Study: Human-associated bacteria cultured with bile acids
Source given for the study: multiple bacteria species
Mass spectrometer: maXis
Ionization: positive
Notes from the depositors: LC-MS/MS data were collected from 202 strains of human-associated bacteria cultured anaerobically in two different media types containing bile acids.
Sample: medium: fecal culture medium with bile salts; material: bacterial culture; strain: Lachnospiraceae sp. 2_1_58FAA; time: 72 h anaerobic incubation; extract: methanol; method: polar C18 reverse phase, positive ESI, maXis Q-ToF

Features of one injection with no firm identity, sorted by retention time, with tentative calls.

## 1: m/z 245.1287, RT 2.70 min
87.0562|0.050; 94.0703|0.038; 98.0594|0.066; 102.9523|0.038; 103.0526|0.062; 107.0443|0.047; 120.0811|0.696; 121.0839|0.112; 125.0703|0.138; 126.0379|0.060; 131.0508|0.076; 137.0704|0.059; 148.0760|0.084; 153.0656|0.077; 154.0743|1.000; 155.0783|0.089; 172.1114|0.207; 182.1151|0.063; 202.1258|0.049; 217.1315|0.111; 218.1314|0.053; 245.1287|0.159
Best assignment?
Composition C14H17N2O2+; not identified further. A better scan would help confirm this.

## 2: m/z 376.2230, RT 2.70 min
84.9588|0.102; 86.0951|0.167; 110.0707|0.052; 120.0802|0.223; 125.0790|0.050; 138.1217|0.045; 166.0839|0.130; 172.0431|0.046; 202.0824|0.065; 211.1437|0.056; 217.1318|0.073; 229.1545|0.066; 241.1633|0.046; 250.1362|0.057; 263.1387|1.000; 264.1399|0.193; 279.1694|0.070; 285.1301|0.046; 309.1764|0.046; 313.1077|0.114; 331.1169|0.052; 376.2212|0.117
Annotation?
Ion C20H30N3O4+, likely [M+H]+ of C20H29N3O4; structure open. Likely class: Carboxylic acids and derivatives.
Peak assignments: m/z 110.0707 C5H8N3+; m/z 120.0802 C8H10N+; m/z 202.0824 C7H12N3O4+; m/z 211.1437 C11H19N2O2+; m/z 229.1545 C11H21N2O3+; m/z 263.1387 C14H19N2O3+; m/z 279.1694 C15H23N2O3+ loss of C5H7NO; m/z 376.2212 C20H30N3O4+ precursor
Candidates for C20H29N3O4 [M+H]+, with the chance of each: 0.23 Ile-Pro-Phe, CCC(C)C(N)C(=O)N1CCCC1C(=O)NC(Cc1ccccc1)C(=O)O; 0.16 Leu-Pro-Phe, CC(C)CC(N)C(=O)N1CCCC1C(=O)NC(Cc1ccccc1)C(=O)O; 0.11 Ile-Phe-Pro, CCC(C)C(N)C(=O)NC(Cc1ccccc1)C(=O)N1CCCC1C(=O)O; 0.06 CC(C)CC(N)C(=O)N1CCC(C(=O)NC(C(=O)O)c2ccccc2)CC1; 0.06 Leu-Phe-Pro, CC(C)CC(N)C(=O)NC(Cc1ccccc1)C(=O)N1CCCC1C(=O)O; 0.38 not listed

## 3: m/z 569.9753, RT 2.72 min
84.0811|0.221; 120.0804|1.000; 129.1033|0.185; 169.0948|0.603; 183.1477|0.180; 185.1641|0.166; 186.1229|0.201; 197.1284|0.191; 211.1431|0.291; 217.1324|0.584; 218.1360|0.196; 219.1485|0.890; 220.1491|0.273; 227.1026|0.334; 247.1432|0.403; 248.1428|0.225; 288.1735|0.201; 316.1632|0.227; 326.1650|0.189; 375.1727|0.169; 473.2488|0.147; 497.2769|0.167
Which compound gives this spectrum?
Low-mass fragments fit 120.0804 C8H10N+, 84.0811 C5H10N+. Possible markers: 120.0804 (phenylalanine immonium), 84.0811 (lysine or pipecolate immonium).

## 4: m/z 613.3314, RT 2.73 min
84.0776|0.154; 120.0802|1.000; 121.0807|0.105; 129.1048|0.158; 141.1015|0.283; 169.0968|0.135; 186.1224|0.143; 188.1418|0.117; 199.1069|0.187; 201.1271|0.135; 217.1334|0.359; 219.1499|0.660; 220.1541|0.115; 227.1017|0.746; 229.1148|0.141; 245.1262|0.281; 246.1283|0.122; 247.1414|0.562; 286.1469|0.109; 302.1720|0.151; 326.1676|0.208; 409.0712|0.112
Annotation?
Low-mass fragments fit 169.0968 C8H13N2O2+, 141.1015 C7H13N2O+, 120.0802 C8H10N+. Possible markers: 120.0802 (phenylalanine immonium).

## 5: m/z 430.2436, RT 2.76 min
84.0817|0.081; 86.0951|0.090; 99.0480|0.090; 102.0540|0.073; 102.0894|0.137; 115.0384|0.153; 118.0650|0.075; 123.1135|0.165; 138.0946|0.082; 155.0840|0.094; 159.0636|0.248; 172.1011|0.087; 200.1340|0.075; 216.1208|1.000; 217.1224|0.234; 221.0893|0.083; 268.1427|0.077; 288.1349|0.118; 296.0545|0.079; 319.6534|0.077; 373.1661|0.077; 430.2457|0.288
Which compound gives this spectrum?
Best ion formula, uncertain: C21H36NO8+. Some main peaks are unassigned, so the spectrum may be mixed.

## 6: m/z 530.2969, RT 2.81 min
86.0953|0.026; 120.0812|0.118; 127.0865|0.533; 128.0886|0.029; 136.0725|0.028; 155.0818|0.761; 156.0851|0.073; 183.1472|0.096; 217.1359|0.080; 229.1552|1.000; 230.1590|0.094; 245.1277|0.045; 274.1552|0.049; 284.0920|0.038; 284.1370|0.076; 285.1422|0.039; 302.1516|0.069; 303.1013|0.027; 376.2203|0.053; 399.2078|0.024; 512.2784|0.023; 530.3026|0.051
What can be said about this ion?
Ion C27H40N5O6+, likely [M+H]+ of C27H39N5O6; structure open. Likely class: Polypeptides.
Peak assignments: m/z 120.0812 C8H10N+; m/z 127.0865 C6H11N2O+; m/z 155.0818 C7H11N2O2+; m/z 245.1277 C14H17N2O2+
Candidates for C27H39N5O6 [M+H]+, with the chance of each: 0.49 CCC(C)C(NC(=O)C1CCCN1C(=O)C(Cc1ccccc1)NC(=O)C1CCCN1C(=O)CN)C(=O)O; 0.21 CC(C)CC(NC(=O)C1CCCN1C(=O)C(Cc1ccccc1)NC(=O)C1CCCN1C(=O)CN)C(=O)O; 0.30 not listed

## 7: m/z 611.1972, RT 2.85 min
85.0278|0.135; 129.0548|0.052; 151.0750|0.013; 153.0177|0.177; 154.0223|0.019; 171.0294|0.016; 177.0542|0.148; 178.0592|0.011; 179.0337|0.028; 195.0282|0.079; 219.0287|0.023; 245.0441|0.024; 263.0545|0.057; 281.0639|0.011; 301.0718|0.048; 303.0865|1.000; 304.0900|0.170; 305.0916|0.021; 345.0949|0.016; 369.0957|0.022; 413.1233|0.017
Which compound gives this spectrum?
[M+H]+ of C28H34O15; a weak lead is Hesperidin, COc1ccc(C2CC(=O)c3c(O)cc(OC4OC(COC5OC(C)C(O)C(O)C5O)C(O)C(O)C4O)cc3O2)cc1O or something close to it. Likely class: Flavonoids.
Peak assignments: m/z 85.0278 C4H5O2+; m/z 129.0548 C6H9O3+; m/z 153.0177 C7H5O4+; m/z 177.0542 C10H9O3+; m/z 195.0282 C9H7O5+; m/z 263.0545 C13H11O6+; m/z 303.0865 C16H15O6+
Candidates for C28H34O15 [M+H]+, with the chance of each: 0.52 Hesperidin, COc1ccc(C2CC(=O)c3c(O)cc(OC4OC(COC5OC(C)C(O)C(O)C5O)C(O)C(O)C4O)cc3O2)cc1O; 0.15 Neohesperidin, COc1ccc(C2CC(=O)c3c(O)cc(OC4OC(CO)C(O)C(O)C4OC4OC(C)C(O)C(O)C4O)cc3O2)cc1O; 0.33 not listed

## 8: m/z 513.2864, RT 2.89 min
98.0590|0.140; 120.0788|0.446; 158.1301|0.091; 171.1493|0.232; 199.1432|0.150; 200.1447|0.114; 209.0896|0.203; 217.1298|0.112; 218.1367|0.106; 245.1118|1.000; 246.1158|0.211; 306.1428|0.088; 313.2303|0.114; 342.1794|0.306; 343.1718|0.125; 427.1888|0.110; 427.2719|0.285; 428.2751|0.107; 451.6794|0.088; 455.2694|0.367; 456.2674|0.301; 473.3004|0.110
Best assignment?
Low-mass fragments fit 171.1493 C9H19N2O+.

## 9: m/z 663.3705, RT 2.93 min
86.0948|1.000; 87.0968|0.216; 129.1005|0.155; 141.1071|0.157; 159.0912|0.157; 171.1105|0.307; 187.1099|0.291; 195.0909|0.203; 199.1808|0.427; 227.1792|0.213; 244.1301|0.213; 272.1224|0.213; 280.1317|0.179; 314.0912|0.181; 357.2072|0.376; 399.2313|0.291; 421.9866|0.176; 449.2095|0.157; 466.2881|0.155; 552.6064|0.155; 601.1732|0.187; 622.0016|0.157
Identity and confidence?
Ion C32H51N6O9+, likely [M+H]+ of C32H50N6O9; structure open. A better scan would help confirm this.
Peak assignments: m/z 159.0912 C10H11N2+; m/z 187.1099 C11H13N3+•; m/z 195.0909 C13H11N2+; m/z 199.1808 C11H23N2O+; m/z 227.1792 C17H23+; m/z 272.1224 C11H18N3O5+; m/z 280.1317 C18H18NO2+; m/z 314.0912 C19H12N3O2+; m/z 449.2095 C17H31N5O9+•

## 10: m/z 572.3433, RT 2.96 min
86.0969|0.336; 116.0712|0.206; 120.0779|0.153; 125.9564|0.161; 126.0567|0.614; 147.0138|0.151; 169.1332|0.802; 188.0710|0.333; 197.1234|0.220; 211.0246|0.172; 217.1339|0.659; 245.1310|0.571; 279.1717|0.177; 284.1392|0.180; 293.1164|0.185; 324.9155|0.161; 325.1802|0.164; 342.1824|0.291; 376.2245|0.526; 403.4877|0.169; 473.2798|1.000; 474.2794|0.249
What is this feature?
Best ion formula, uncertain: C30H46N5O6+. A better scan would help confirm this.
Peak assignments: m/z 86.0969 C5H12N+; m/z 116.0712 C5H10NO2+; m/z 169.1332 C9H17N2O+; m/z 188.0710 C11H10NO2+; m/z 197.1234 C5H17N4O4+; m/z 245.1310 C19H17+; m/z 279.1717 C18H21N3+•; m/z 284.1392 C16H18N3O2+; m/z 293.1164 C19H17O3+; m/z 342.1824 C21H26O4+•

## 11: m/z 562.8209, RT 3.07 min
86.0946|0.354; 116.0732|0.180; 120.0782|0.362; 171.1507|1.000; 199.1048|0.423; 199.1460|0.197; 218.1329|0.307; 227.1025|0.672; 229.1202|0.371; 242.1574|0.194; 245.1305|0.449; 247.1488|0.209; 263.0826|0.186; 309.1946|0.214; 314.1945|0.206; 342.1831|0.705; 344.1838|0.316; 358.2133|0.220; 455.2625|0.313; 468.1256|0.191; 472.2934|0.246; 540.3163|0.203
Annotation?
No confident match or formula.

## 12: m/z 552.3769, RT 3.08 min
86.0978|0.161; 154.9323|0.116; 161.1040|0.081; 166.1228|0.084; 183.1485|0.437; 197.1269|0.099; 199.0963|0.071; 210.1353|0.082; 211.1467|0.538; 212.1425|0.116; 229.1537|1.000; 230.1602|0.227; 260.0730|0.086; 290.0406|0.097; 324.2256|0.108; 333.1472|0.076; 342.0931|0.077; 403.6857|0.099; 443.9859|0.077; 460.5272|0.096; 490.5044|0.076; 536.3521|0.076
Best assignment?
Best ion formula, uncertain: C28H50N5O6+.
Peak assignments: m/z 166.1228 C10H16NO+; m/z 183.1485 C10H19N2O+; m/z 199.0963 C10H15O4+; m/z 210.1353 C9H16N5O+; m/z 211.1467 C16H19+; m/z 212.1425 C15H18N+; m/z 229.1537 C11H21N2O3+; m/z 230.1602 C9H20N5O2+
Candidates for C28H49N5O6 [M+H]+, with the chance of each: 0.12 CCC(C)C(N)C(=O)N1CCCC1C(=O)NC(C(=O)N1CCCC1C(=O)NC(C(=O)O)C(C)CC)C(C)CC (in silico); 0.88 not listed

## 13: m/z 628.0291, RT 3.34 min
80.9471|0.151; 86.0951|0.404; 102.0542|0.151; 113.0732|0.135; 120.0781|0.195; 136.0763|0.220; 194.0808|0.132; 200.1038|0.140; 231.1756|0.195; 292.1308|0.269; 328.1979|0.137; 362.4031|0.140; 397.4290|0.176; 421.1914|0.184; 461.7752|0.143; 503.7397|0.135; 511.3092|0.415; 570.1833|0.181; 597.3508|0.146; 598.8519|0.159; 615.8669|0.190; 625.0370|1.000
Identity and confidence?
Low-mass fragments fit 102.0542 C4H8NO2+.

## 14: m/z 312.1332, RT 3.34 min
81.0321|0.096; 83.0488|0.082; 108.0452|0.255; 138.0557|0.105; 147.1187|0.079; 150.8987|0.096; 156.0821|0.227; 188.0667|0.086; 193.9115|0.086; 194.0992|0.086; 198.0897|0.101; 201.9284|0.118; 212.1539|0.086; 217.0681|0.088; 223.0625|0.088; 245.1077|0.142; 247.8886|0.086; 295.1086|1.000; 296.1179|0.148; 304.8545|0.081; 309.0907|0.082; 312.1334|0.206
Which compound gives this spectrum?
Composition C17H18N3O3+; not identified further. A better scan would help confirm this.

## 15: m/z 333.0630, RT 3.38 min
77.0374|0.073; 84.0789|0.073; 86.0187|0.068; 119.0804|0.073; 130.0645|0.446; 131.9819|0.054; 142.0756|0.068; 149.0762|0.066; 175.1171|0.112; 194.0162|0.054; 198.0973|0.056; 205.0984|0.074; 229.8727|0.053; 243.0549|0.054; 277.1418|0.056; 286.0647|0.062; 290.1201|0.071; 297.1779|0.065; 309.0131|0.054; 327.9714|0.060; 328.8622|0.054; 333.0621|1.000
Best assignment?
Composition C12H14N4NaO4S+; not identified further. This ion alone may not settle the call.

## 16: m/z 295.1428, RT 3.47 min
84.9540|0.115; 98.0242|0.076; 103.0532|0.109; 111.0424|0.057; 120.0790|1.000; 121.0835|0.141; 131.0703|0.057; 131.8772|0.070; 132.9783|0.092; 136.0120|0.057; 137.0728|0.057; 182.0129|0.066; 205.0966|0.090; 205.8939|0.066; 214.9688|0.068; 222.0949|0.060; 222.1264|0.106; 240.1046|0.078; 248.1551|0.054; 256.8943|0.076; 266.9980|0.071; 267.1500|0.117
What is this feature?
Best ion formula, uncertain: C18H19N2O2+. A better scan would help confirm this. Some main peaks are unassigned, so the spectrum may be mixed.

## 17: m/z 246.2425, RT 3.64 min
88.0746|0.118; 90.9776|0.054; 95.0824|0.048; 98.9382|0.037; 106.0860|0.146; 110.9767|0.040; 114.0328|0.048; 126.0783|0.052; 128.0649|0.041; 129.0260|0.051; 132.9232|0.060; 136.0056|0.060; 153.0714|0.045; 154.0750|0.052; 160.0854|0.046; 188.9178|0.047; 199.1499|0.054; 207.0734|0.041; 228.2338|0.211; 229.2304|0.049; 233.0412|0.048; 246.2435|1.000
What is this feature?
Best ion formula, uncertain: C14H32NO2+.

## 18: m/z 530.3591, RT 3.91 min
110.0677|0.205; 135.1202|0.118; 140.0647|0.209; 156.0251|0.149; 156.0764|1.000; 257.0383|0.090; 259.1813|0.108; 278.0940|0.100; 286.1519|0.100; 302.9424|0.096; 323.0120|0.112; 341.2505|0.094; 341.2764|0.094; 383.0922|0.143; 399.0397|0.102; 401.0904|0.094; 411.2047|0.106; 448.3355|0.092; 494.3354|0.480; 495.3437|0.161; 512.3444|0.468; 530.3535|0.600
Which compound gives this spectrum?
Precursor loses 2 H2O to 494.3354. Low-mass fragments fit 156.0764 C6H10N3O2+.

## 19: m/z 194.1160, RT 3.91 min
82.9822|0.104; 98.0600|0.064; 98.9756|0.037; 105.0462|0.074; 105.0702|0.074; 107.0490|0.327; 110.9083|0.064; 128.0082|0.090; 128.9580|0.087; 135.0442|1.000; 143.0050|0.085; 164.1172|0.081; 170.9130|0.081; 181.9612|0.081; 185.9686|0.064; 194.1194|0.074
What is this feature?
Low-mass fragments fit 164.1172 C9H14N3+, 107.0490 C7H7O+, 105.0702 C8H9+, 98.0600 C5H8NO+.

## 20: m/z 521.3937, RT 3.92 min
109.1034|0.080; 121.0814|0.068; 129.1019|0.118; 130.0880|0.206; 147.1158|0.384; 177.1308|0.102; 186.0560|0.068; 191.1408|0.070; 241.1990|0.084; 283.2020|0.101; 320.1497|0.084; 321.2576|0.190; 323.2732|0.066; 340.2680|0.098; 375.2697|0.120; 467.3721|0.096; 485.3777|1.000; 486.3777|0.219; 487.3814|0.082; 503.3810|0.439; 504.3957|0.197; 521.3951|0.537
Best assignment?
Best ion formula, uncertain: C30H53N2O5+.

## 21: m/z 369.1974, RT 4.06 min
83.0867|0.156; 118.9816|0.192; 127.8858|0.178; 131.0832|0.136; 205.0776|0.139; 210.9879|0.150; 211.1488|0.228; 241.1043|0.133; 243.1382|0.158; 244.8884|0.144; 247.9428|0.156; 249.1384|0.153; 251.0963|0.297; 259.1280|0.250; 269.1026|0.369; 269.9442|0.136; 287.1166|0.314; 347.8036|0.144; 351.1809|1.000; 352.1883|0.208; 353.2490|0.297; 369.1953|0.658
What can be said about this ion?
Unknown.

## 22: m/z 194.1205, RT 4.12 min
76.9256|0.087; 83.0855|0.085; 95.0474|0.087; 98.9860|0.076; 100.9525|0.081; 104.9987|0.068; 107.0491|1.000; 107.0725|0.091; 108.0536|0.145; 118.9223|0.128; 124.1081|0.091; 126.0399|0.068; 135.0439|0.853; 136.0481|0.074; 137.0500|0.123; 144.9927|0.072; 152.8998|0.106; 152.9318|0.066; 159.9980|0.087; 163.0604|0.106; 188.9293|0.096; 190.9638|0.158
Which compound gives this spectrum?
Unknown.
